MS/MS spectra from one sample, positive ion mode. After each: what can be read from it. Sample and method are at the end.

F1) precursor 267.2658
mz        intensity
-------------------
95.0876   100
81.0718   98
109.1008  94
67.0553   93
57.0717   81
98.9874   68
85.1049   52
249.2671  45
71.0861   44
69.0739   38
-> Composition C18H35O+; not identified further. A better scan would help confirm this. RT 225 s.

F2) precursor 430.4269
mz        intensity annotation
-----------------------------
395.3875  100       C26H51O2+ (loss of H2O + NH3)
377.3756  45
359.3707  14        C26H47+ (loss of H9NO3)
339.2906  11
430.4292  6         precursor
283.2666  5
311.2923  5
-> Likely formula C26H52O3 ([M+NH4]+, ion C26H56NO3+). Class: Fatty Acyls. A better scan would help confirm this. (p = 0.86). RT 230 s.
Ranked candidates for C26H52O3 [M+NH4]+: 9-hydroxyhexacosanoic acid, CCCCCCCCCCCCCCCCCC(O)CCCCCCCC(=O)O: 5% | 12-hydroxyhexacosanoic acid, CCCCCCCCCCCCCCC(O)CCCCCCCCCCC(=O)O: 3% | 20-hydroxyhexacosanoic acid, CCCCCCC(O)CCCCCCCCCCCCCCCCCCC(=O)O: 3% | none of these: 89%

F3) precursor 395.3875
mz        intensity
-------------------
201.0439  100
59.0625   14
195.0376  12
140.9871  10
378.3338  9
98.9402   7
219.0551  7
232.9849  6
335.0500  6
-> Ion formula probably C26H51O2+. A better scan would help confirm this. RT 233 s.

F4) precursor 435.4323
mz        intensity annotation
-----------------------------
100.1131  100       C6H14N+
435.4290  73        precursor
314.9906  33
417.3716  26
195.0366  19
83.0855   13        C6H11+
333.0042  11
256.9608  8
253.0890  7
375.2877  7
-> Ion formula probably C28H55N2O+. A better scan would help confirm this. (p = 0.71). RT 236 s.

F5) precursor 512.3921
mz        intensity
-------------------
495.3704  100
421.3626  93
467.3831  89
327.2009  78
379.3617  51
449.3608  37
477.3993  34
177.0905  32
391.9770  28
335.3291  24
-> Ion formula probably C29H54NO6+. A better scan would help confirm this. RT 237 s.

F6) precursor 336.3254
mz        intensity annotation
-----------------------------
336.3280  100       precursor
319.2996  51        C22H39O+ (loss of NH3)
195.0352  22
237.0834  21
301.2896  20        C22H37+ (loss of H2O + NH3)
116.9673  10
95.0867   8         C7H11+
69.0712   5         C5H9+
219.2171  4
277.0255  4
-> Ion formula probably C22H42NO+. (p = 0.70). RT 239 s.

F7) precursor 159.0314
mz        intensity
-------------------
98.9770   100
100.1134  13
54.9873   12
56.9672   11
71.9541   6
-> Likely inorganic or metal-containing ion. (p = 0.80). RT 243 s.

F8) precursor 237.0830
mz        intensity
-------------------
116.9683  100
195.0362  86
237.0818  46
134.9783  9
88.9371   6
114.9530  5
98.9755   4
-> Likely calcium adduct ion: CaC8H21O3S+. (p = 0.93). RT 244 s.

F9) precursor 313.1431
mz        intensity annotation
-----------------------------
91.0539   100       C7H7+
149.0243  89        C8H5O3+
205.0826  20
59.0611   15
152.8337  12
205.1017  7         C16H13+
67.0548   6         C5H7+
138.9779  6
83.0869   4         C6H11+
-> [M+H]+ of C19H20O4; probably Benzyl butyl phthalate, CCCCOC(=O)c1ccccc1C(=O)OCc1ccccc1 or a near isomer. (p = 0.79). RT 244 s.
Ranked candidates for C19H20O4 [M+H]+: Benzyl butyl phthalate, CCCCOC(=O)c1ccccc1C(=O)OCc1ccccc1: 45% | none of these: 55%

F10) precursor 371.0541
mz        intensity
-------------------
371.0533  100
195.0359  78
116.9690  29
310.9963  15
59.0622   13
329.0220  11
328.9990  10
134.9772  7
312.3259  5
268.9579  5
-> Likely metal adduct ion. A better scan would help confirm this. (p = 0.76). RT 244 s.

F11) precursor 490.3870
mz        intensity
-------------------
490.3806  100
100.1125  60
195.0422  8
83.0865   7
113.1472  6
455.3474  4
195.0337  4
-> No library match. No formula scored well. Small ions: 100.1125 C6H14N+, 83.0865 C6H11+. RT 245 s.

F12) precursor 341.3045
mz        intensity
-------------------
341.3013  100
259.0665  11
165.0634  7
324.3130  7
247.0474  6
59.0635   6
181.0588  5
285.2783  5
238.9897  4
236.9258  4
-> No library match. No formula scored well. RT 246 s.

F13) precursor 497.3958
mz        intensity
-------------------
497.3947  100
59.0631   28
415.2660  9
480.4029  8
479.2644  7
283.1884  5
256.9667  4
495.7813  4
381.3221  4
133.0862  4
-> Ion formula probably C28H53N2O5+. Another ion of the same compound would help confirm this. RT 247 s.

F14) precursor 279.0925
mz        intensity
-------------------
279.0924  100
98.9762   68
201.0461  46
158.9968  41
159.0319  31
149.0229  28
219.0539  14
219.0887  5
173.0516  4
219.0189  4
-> Composition C18H16OP+; not identified further. Much of the strong signal is not assigned to this ion. RT 249 s.

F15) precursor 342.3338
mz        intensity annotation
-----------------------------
325.3116  100       C21H41O2+ (loss of NH3)
195.0355  23
301.0685  20
213.1853  16        C13H25O2+
307.3068  10
227.2075  10
289.2896  9         C21H37+ (loss of 2 H2O + NH3)
269.2433  9
240.9842  8
135.1211  8
-> Composition C21H44NO2+; not identified further. A better scan would help confirm this. (p = 0.93). RT 249 s.

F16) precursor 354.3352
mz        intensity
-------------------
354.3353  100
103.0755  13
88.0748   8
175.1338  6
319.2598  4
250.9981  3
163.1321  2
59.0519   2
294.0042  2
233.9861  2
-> Composition C22H44NO2+; not identified further. A better scan would help confirm this. RT 249 s.

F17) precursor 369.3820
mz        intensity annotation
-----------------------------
369.3839  100       precursor
324.3268  72        C21H42NO+ (loss of C2H7N)
59.0619   4
221.0045  4
-> Likely formula C23H48N2O ([M+H]+, ion C23H49N2O+). (p = 0.72). RT 250 s.
Ranked candidates for C23H48N2O [M+H]+: Stearamidopropyl dimethylamine, CCCCCCCCCCCCCCCCCC(=O)NCCCN(C)C: 30% | N-[3-(dimethylamino)propyl]-16-methylheptadecanamide, CC(C)CCCCCCCCCCCCCCC(=O)NCCCN(C)C: 30% | N-[1-(dimethylamino)propan-2-yl]octadecanamide, CCCCCCCCCCCCCCCCCC(=O)NC(C)CN(C)C: 9% | none of these: 31%

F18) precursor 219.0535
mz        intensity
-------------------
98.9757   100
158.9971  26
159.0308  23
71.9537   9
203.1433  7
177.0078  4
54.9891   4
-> Likely metal adduct ion. (p = 0.60). RT 251 s.

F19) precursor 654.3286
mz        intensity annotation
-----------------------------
637.3044  100       C33H51O8P2+ (loss of NH3)
581.2408  48        C29H43O8P2+ (loss of C4H11N)
525.1894  9
525.1688  5
-> Tentatively CC(C)(C)c1ccc(OP2(=O)OCC3(CO2)COP(=O)(Oc2ccc(C(C)(C)C)cc2C(C)(C)C)OC3)c(C(C)(C)C)c1 (C33H50O8P2, [M+NH4]+). (p = 0.63). RT 253 s.
Ranked candidates for C33H50O8P2 [M+NH4]+: CC(C)(C)c1ccc(OP2(=O)OCC3(CO2)COP(=O)(Oc2ccc(C(C)(C)C)cc2C(C)(C)C)OC3)c(C(C)(C)C)c1: 63% | none of these: 37%

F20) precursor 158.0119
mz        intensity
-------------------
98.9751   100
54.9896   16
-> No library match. Formula candidates: C5H5ClN3O+, score 0.38. RT 253 s.

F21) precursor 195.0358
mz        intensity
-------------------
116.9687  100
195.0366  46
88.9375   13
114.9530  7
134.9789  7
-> Likely inorganic or metal-containing ion. (p = 0.80). RT 254 s.

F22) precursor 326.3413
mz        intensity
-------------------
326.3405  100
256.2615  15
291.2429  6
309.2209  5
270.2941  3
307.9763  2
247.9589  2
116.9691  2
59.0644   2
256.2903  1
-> Ion formula probably C21H44NO+. RT 254 s.

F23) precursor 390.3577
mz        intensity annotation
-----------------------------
355.3229  100       C22H43O3+ (loss of H2O + NH3)
373.3323  61        C22H45O4+ (loss of NH3)
195.0358  55
196.0388  46
116.9672  27
372.0613  24
281.2835  18        C19H37O+
390.3622  8         precursor
117.9718  7
95.0871   5
-> Tentatively the lipid MG 19:0 (C22H44O4, [M+NH4]+). A better scan would help confirm this. (p = 0.77). RT 254 s.

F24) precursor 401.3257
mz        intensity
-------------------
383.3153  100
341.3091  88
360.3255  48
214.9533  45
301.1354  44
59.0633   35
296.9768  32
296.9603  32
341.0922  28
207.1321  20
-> Ion formula probably C23H45O5+. RT 254 s.

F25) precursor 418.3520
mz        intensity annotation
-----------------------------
383.3175  100       C23H43O4+ (loss of H2O + NH3)
341.3056  42        C21H41O3+ (loss of C2H7NO2)
401.3287  15        C23H45O5+ (loss of NH3)
117.0566  11
-> Likely formula C23H44O5 ([M+NH4]+, ion C23H48NO5+). Class: Glycerolipids. (p = 0.99). RT 255 s.

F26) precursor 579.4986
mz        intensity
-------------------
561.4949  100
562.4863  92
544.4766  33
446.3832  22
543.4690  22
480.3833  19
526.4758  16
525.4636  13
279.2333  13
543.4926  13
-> Ion formula probably C36H67O5+. RT 255 s.

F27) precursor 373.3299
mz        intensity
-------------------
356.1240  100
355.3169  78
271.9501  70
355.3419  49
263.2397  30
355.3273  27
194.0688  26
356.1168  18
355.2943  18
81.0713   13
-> Composition C22H45O4+; not identified further. A better scan would help confirm this. RT 256 s.

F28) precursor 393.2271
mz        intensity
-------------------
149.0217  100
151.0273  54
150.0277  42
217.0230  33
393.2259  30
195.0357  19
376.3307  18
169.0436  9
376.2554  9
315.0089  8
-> Ion formula probably C22H33O6+. The call may need more than this one scan. RT 256 s.

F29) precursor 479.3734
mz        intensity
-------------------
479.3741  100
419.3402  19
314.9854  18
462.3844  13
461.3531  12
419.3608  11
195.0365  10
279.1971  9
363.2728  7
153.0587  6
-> Ion formula probably C29H51O5+. A better scan would help confirm this. RT 257 s.

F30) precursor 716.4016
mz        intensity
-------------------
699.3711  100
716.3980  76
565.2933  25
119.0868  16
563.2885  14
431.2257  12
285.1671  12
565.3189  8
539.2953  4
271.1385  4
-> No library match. No formula scored well. Small ions: 119.0868 C9H11+. RT 258 s.

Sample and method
Species: Homo sapiens
Study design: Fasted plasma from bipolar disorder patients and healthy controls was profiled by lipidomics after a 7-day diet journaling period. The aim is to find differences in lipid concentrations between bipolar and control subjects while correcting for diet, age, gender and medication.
Material: fasted plasma
Method: positive mode QTOF
Clinical group: bipolar disorder (type I)
Study: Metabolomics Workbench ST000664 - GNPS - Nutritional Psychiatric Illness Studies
